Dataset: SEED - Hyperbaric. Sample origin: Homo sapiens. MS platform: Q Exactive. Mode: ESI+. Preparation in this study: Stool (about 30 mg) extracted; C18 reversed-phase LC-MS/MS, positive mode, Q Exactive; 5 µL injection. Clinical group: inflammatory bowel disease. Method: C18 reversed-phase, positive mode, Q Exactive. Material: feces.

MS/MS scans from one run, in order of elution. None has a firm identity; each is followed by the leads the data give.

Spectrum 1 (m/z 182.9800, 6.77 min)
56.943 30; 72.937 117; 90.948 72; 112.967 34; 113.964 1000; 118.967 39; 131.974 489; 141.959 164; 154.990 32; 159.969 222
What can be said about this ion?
Likely inorganic or metal-containing ion. Estimated probability 0.80.

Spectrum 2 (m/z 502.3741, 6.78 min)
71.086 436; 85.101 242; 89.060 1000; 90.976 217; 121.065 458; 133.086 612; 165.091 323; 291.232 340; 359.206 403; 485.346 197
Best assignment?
Fragments: 485.346 C27H49O7+, 359.206 C18H31O7+, 165.091 C10H13O2+, 121.065 C8H9O+, 85.101 C6H13+, 71.086 C5H11+. Tentatively CCCCCCCCCc1ccc(OCCOCCOCCOCCOCCOCCO)cc1 or a related isomer (C27H48O7, [M+NH4]+). Likely class: Benzene and substituted derivatives. Estimated probability 0.51.
Chance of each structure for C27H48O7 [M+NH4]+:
CCCCCCC(C)(C)c1ccc(OCCOCCOCCOCCOCCOCCO)cc1: 21%
CCCCCCCCCc1ccc(OCCOCCOCCOCCOCCOCCO)cc1: 14%
not listed: 65%

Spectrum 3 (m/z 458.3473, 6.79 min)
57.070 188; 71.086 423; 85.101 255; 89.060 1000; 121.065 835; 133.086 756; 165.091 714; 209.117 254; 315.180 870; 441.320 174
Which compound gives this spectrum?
Losses from the precursor: NH3 to 441.320. Main product ions: 315.180 C16H27O6+, 209.117 C12H17O3+, 165.091 C10H13O2+, 121.065 C8H9O+, 85.101 C6H13+, 71.086 C5H11+. Tentatively CCCCCCCCCc1ccc(OCCOCCOCCOCCOCCO)cc1 or a related isomer (C25H44O6, [M+NH4]+). Likely class: Benzene and substituted derivatives. Estimated probability 0.51.
Chance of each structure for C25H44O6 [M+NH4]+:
CCCCCCC(C)(C)c1ccc(OCCOCCOCCOCCOCCO)cc1: 28%
CCCCCCCCCc1ccc(OCCOCCOCCOCCOCCO)cc1: 14%
not listed: 58%

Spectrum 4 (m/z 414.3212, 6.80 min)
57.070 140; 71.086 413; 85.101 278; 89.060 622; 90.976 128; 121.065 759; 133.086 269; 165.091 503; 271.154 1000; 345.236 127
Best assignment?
Fragment formulas: 271.154 C14H23O5+, 165.091 C10H13O2+, 121.065 C8H9O+, 85.101 C6H13+, 71.086 C5H11+, 57.070 C4H9+. Tentatively nonoxynol 4, CCCCCCCCCc1ccc(OCCOCCOCCOCCO)cc1 or a related isomer (C23H40O5, [M+NH4]+). Estimated probability 0.51.
Chance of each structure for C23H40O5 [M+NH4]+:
CCCCCCC(C)(C)c1ccc(OCCOCCOCCOCCO)cc1: 30%
nonoxynol 4, CCCCCCCCCc1ccc(OCCOCCOCCOCCO)cc1: 19%
not listed: 51%

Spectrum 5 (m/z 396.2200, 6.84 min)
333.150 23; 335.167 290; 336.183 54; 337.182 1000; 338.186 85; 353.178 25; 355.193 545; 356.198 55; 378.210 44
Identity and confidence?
Formula candidates: C21H34NO4S+ (66% of fragment height). Top candidate: [M+H]+ of C21H33NO4S. If C21H34NO4S+: peaks explained: 378.210 C21H32NO3S+, 355.193 C19H31O4S+, 337.182 C19H29O3S+, 335.167 C19H27O3S+.

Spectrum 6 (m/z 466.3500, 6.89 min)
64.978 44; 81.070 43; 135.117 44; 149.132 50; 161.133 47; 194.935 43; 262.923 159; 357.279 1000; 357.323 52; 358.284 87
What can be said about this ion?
Fragment formulas: 357.279 C24H37O2+, 161.133 C12H17+, 149.132 C11H17+, 135.117 C10H15+. Ion C27H48NO5+, likely [M+NH4]+ of C27H44O5; structure open. Likely class: Steroids and steroid derivatives. Estimated probability 0.82.
Chance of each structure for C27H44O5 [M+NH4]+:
CCC(=O)OC1CCC2(C)C(C1)CC(O)C1C2CCC2(C)C(C(C)CCC(=O)O)CCC12 (in silico): 7%
CCC(=O)OC1CCC2(C)C(CCC3C2CC(O)C2(C)C(C(C)CCC(=O)O)CCC32)C1 (in silico): 3%
not listed: 90%

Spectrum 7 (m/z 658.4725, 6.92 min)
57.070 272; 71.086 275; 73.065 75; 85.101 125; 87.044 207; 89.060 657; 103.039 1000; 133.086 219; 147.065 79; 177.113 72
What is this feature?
Fragment formulas: 103.039 C4H7O3+, 89.060 C4H9O2+. Tentatively CCCCCCCCCCCCOCCOCCOCCOCCOCCOCCOCCOCCOCCOCC(=O)O or a related isomer (C32H64O12, [M+NH4]+). Likely class: Carboxylic acids and derivatives. Estimated probability 0.69.
Chance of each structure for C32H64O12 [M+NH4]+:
CCCCCCCCCCCCOCCOCCOCCOCCOCCOCCOCCOCCOCCOCC(=O)O: 69%
not listed: 31%

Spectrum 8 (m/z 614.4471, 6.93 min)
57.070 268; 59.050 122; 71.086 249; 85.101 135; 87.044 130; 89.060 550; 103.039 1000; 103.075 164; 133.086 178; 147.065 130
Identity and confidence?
Peaks explained: 103.039 C4H7O3+, 89.060 C4H9O2+. Likely CCCCCCCCCCCCOCCOCCOCCOCCOCCOCCOCCOCCOCC(=O)O or a close isomer (C30H60O11, [M+NH4]+). Likely class: Carboxylic acids and derivatives. Estimated probability 0.73.
Chance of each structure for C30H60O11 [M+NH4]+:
CCCCCCCCCCCCOCCOCCOCCOCCOCCOCCOCCOCCOCC(=O)O: 73%
not listed: 27%

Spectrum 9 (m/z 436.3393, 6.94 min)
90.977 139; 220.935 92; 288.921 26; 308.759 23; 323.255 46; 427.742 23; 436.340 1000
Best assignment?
Ion formula C24H47NNaO4+; adduct and structure open. Another ion of the same compound would help confirm this.

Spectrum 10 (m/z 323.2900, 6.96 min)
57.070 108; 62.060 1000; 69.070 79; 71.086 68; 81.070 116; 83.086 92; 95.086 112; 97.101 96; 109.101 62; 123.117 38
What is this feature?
Fragments with one fitting formula: 97.101 C7H13+, 95.086 C7H11+, 83.086 C6H11+, 81.070 C6H9+, 71.086 C5H11+, 69.070 C5H9+, 62.060 C2H8NO+, 57.070 C4H9+.

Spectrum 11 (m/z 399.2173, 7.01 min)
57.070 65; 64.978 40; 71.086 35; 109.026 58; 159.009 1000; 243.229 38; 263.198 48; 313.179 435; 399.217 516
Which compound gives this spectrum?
Fragment formulas: 263.198 C15H28NaO2+, 109.026 C4H6NaO2+, 57.070 C4H9+. Tentative composition C19H36NaO5S+. Estimated probability 0.71.

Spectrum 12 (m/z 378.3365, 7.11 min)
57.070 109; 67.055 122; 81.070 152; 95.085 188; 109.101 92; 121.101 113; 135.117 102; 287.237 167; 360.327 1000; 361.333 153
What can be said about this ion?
Losses from the precursor: H2O to 360.327. Peaks explained: 360.327 C24H42NO+, 95.085 C7H11+. A weak lead: FA 20:3;O amide of isobutylamine, C24H43NO2, [M+H]+. Estimated probability 0.59.

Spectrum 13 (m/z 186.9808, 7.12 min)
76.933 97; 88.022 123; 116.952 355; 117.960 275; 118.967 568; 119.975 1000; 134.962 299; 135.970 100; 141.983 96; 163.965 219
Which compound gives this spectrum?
Likely inorganic or metal-containing ion. Estimated probability 0.80.

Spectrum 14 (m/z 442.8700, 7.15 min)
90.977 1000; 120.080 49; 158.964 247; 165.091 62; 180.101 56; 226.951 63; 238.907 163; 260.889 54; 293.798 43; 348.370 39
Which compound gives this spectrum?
Likely inorganic or metal-containing ion. Estimated probability 0.80.

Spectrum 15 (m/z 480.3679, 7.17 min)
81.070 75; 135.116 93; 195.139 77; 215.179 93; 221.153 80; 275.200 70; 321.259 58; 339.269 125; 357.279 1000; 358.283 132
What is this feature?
Fragments: 215.179 C16H23+, 135.116 C10H15+. Tentative composition C28H50NO5+. Some main peaks are unassigned, so the spectrum may be mixed.
